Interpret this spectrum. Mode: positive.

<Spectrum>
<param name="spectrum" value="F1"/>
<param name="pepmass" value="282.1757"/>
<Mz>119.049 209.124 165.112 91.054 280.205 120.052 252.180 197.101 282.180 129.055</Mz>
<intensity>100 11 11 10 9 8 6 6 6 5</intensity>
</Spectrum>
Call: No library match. No confident formula. By mass alone: 91.054 C7H7+. Observed at 8.5 min.

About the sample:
Source: Burkholderia
Mass spectrometer: impact
Extract: ethyl acetate
Strain: Burkholderia cenocepacia K56-2
Time: 48 h
Medium: LB
Dataset: Burkholderia trimethoprim LB
Accession: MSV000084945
